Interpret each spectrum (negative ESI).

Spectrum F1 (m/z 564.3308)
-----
#1 {564.3309, 100} [C27H51NO9P- precursor]
#2 {526.3151, 4} [C24H49NO9P- loss of C3H2]
#3 {554.3018, 1}
#4 {527.3186, 1}
#5 {504.3089, 1} [C25H47NO7P- loss of C2H4O2]
-----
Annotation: Ion formula probably C27H51NO9P-.

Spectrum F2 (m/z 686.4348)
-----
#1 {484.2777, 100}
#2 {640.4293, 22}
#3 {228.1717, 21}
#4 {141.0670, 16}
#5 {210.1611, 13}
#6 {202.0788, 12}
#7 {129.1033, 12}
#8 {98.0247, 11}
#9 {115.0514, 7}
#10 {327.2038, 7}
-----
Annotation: Neutral losses: CH2O2 to 640.4293. Formula candidates: C33H60N5O10- (score 0.80, explains 96%). Under C33H60N5O10-: fragment formulas: 640.4293 C32H58N5O8-, 484.2777 C22H38N5O7-, 327.2038 C15H27N4O4-, 228.1717 C11H22N3O2-, 210.1611 C11H20N3O-, 141.0670 C6H9N2O2-, 129.1033 C6H13N2O-, 115.0514 C4H7N2O2-, 98.0247 C4H4NO2-. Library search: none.

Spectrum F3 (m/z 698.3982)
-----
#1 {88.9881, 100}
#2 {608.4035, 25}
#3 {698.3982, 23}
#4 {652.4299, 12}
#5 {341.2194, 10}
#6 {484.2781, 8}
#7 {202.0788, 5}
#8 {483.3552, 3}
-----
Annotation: No confident formula. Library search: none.

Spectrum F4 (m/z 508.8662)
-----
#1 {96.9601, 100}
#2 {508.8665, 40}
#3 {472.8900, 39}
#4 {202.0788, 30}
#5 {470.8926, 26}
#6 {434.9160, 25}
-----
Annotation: Reads as inorganic or metal-containing ion.

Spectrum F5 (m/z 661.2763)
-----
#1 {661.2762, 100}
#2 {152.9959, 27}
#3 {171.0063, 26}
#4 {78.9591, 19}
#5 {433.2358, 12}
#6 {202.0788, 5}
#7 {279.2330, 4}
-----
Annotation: Formula candidates: C27H51O14P2- (score 0.57, explains 100%); C34H46O11P- (score 0.27, explains 100%). If right, neutral C27H52O14P2, [M-H]-. Under C27H51O14P2-: main product ions: 433.2358 C21H38O7P-, 279.2330 C18H31O2-, 171.0063 C3H8O6P-, 152.9959 C3H6O5P-, 78.9591 O3P-. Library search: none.

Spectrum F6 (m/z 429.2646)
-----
#1 {429.2654, 100} [C26H37O5- precursor]
#2 {208.0741, 12} [C11H12O4-•]
#3 {202.0788, 6}
#4 {176.0479, 4} [C10H8O3-•]
#5 {164.0478, 3} [C9H8O3-•]
-----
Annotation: C26H37O5-; most likely C26H38O5 as [M-H]-. No structure assigned. Likely class: Prenol lipids. This scan alone may not settle the call.
Structure candidates for C26H38O5 [M-H]-, most likely first: protoaustinoid A, C=C1C2(C)CC3C4(C)CCC(O)C(C)(C)C4CCC3(C)C1(C(=O)OC)C(=O)C(C)C2=O (46%) | C=C1CC2C3(C)CCC(O)C(C)(C)C3CCC2(C)C2(C(=O)OC)C(=O)C(C)=C(O)C12C (8%) | COC(=O)C1=C(C)C(C)(CC=C(C)CCC=C(C)CCC2OC2(C)C)C(=O)C(C)=C1O (7%) | C=C1CCC(O)C(C)(C)C1CCC(C)=CCC1(C)C(=O)C(C)=C(O)C(C(=O)OC)=C1C (5%) | Simplicissin, COC(=O)C1=C(C)C2(C)CC3(OC2=C(C)C1=O)C(C)CCC1C(C)(C)C(O)CCC13C (4%) | none of these (30%)

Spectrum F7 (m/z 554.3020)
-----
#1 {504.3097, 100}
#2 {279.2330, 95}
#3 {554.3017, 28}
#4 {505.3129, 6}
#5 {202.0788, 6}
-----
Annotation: Ion formula probably C26H50ClNO7P-.

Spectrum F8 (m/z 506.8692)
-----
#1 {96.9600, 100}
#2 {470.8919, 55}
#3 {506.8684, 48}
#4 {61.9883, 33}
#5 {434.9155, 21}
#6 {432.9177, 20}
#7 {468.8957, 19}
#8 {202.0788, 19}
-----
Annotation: Reads as inorganic or metal-containing ion.

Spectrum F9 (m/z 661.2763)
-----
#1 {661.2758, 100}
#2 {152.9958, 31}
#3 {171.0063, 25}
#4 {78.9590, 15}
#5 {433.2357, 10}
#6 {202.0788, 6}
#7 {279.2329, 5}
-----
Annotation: Formula candidates: C27H51O14P2- (score 0.52, explains 100%); C34H46O11P- (score 0.29, explains 100%). If right, neutral C27H52O14P2, [M-H]-. Under C27H51O14P2-: fragment formulas: 433.2357 C21H38O7P-, 279.2329 C18H31O2-, 171.0063 C3H8O6P-, 152.9958 C3H6O5P-, 78.9590 O3P-. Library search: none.

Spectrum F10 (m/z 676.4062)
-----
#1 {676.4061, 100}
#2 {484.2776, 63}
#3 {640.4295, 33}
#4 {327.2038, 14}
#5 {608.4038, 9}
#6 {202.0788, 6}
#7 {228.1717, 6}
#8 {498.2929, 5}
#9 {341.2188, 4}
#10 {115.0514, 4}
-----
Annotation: Neutral losses: HCl to 640.4295. Small ions: 115.0514 C4H7N2O2-. No confident formula. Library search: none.

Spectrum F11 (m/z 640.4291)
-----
#1 {484.2778, 100} [C22H38N5O7- loss of C10H20O]
#2 {640.4294, 78} [C32H58N5O8- precursor]
#3 {594.3874, 73} [C30H52N5O7- loss of C2H6O]
#4 {327.2038, 18} [C15H27N4O4-]
#5 {498.2933, 10} [C23H40N5O7- loss of C9H18O]
#6 {228.1717, 10} [C11H22N3O2-]
#7 {115.0513, 7} [C4H7N2O2-]
#8 {285.1932, 6} [C13H25N4O3-]
#9 {341.2190, 5}
#10 {141.0669, 5} [C6H9N2O2-]
-----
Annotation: Ion formula probably C32H58N5O8-. This scan alone may not settle the call.

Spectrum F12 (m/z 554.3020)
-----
#1 {279.2329, 100} [C18H31O2-]
#2 {504.3094, 58}
#3 {202.0788, 12}
#4 {78.9590, 8}
-----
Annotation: A weak lead: LPC 18:2, C26H50NO7P, [M+Cl]-.

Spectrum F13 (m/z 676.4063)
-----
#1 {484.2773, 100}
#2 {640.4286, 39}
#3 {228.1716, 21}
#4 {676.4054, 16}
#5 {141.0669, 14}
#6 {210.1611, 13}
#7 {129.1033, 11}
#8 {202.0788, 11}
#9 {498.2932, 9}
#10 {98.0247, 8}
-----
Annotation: Neutral losses: HCl to 640.4286. Small ions: 141.0669 C6H9N2O2-, 129.1033 C6H13N2O-, 98.0247 C4H4NO2-. No confident formula. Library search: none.

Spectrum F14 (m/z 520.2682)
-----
#1 {520.2683, 100} [C24H43NO9P- precursor]
#2 {152.9960, 83} [C3H6O5P-]
#3 {433.2361, 69} [C21H38O7P- loss of C3H5NO2]
#4 {78.9591, 17} [O3P-]
#5 {202.0788, 12}
-----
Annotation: A weak lead: LPS 18:2, C24H44NO9P, [M-H]-.

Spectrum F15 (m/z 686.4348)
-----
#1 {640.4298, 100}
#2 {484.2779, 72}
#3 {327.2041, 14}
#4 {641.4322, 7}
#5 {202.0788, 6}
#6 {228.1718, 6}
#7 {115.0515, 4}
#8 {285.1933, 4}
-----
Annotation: Neutral losses: CH2O2 to 640.4298. No confident formula. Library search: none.

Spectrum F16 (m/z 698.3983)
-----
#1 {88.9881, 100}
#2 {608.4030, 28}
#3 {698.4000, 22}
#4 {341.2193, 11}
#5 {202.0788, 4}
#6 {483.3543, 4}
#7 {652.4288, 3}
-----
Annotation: No confident formula. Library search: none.

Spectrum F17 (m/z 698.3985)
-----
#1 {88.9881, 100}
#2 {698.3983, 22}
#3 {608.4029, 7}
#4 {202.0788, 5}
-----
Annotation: No confident formula. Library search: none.

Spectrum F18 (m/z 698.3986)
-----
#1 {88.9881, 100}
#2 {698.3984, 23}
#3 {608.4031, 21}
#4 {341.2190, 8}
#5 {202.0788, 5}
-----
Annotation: Formula candidates: C32H60NO15- (score 0.22, explains 93%). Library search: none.

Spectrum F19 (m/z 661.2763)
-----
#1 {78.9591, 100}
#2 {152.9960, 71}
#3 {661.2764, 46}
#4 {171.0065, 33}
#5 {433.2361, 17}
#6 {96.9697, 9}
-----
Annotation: Formula candidates: C27H51O14P2- (score 0.61, explains 100%); C34H46O11P- (score 0.28, explains 100%). If right, neutral C27H52O14P2, [M-H]-. Under C27H51O14P2-: fragments: 433.2361 C21H38O7P-, 171.0065 C3H8O6P-, 152.9960 C3H6O5P-, 96.9697 H2O4P-, 78.9591 O3P-. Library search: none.

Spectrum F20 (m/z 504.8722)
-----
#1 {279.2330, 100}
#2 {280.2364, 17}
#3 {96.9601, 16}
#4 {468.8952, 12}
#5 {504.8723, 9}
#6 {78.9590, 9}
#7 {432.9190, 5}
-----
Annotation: Reads as inorganic or metal-containing ion. This scan alone may not settle the call.

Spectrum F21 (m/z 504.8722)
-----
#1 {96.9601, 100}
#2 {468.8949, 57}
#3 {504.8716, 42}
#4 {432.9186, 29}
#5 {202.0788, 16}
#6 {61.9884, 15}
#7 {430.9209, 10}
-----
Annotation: Reads as inorganic or metal-containing ion.

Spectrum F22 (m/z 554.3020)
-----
#1 {279.2330, 100} [C18H31O2-]
#2 {504.3096, 51}
#3 {202.0788, 12}
#4 {78.9590, 7}
-----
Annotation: A weak lead: LPC 18:2, C26H50NO7P, [M+Cl]-.

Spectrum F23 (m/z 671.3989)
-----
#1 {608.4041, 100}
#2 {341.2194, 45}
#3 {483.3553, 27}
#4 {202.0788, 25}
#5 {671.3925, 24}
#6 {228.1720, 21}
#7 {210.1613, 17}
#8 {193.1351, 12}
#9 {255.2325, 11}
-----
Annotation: No confident formula. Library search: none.

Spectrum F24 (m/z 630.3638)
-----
#1 {594.3879, 100} [C30H52N5O7- loss of HCl]
#2 {88.0405, 22} [C3H6NO2-]
#3 {182.1300, 16} [C9H16N3O-]
#4 {299.1726, 12} [C13H23N4O4-]
#5 {202.0788, 12}
#6 {630.3647, 10} [C30H53ClN5O7- precursor]
#7 {200.1404, 9} [C9H18N3O2-]
-----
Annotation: C30H53ClN5O7-; most likely C30H53N5O7 as [M+Cl]-. No structure assigned. Likely class: Peptidomimetics.
Structure candidates for C30H53N5O7 [M+Cl]-, most likely first: emericellamide C, CCCCCCCC1OC(=O)C(C)NC(=O)C(C)NC(=O)C(CC(C)C)NC(=O)C(C(C)C)NC(=O)CNC(=O)C1C (10%) | emericellamide D, CCCCCCC(C)C1CC(=O)NCC(=O)NC(C(C)C)C(=O)NC(CC(C)C)C(=O)NC(C)C(=O)NC(C)C(=O)O1 (6%) | none of these (84%)

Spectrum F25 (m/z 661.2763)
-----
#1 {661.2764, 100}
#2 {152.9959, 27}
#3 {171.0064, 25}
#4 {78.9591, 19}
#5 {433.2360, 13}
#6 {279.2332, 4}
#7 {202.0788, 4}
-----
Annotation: Formula candidates: C27H51O14P2- (score 0.57, explains 100%); C34H46O11P- (score 0.27, explains 100%). If right, neutral C27H52O14P2, [M-H]-. Under C27H51O14P2-: assigned ions: 433.2360 C21H38O7P-, 279.2332 C18H31O2-, 171.0064 C3H8O6P-, 152.9959 C3H6O5P-, 78.9591 O3P-. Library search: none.

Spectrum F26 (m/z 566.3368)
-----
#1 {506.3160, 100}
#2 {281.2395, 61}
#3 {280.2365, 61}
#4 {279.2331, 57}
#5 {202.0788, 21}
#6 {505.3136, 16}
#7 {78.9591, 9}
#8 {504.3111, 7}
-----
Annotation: Composition C27H51NO9P-; not identified further. The selected precursor is its M+2 isotope peak.

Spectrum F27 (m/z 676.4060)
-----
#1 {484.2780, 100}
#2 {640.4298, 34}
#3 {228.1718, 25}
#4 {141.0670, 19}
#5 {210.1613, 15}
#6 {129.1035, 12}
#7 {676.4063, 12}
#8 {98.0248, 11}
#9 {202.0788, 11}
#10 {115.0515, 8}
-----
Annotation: Neutral losses: HCl to 640.4298. Small ions: 141.0670 C6H9N2O2-, 129.1035 C6H13N2O-, 115.0515 C4H7N2O2-, 98.0248 C4H4NO2-. No confident formula. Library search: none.

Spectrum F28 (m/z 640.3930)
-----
#1 {594.3870, 100} [C30H52N5O7- loss of CH2O2]
#2 {299.1724, 8} [C13H23N4O4-]
#3 {595.3906, 7}
#4 {202.0788, 6}
-----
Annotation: Ion formula probably C31H54N5O9-.

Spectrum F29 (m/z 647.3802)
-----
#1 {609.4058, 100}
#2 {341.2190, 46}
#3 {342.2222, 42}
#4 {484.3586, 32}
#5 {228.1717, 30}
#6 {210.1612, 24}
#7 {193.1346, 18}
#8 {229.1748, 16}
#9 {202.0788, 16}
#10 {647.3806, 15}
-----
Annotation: No confident formula. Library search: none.

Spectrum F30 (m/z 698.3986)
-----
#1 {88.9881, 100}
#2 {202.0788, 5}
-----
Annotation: No confident formula. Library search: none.

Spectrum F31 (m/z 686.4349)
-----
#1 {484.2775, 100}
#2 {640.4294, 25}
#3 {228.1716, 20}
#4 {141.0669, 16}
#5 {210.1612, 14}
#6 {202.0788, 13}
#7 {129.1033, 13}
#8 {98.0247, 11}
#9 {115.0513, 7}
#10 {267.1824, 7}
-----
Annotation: Neutral losses: CH2O2 to 640.4294. Small ions: 141.0669 C6H9N2O2-, 129.1033 C6H13N2O-, 115.0513 C4H7N2O2-, 98.0247 C4H4NO2-. Formula candidates: C33H60N5O10- (score 0.13, explains 100%). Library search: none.

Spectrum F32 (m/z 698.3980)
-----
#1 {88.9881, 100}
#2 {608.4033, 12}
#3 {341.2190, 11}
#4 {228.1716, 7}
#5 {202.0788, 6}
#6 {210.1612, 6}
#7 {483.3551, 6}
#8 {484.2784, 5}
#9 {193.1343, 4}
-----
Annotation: No confident formula. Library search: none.

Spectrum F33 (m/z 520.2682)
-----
#1 {520.2679, 100} [C24H43NO9P- precursor]
#2 {152.9959, 83} [C3H6O5P-]
#3 {433.2357, 75} [C21H38O7P- loss of C3H5NO2]
#4 {78.9590, 18} [O3P-]
-----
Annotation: A weak lead: LPS 18:2, C24H44NO9P, [M-H]-.

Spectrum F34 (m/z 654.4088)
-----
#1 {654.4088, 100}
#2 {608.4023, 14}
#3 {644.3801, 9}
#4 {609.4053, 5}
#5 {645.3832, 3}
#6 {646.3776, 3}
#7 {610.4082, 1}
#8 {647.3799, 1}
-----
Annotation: Composition C32H56N5O9-; not identified further. This scan alone may not settle the call.
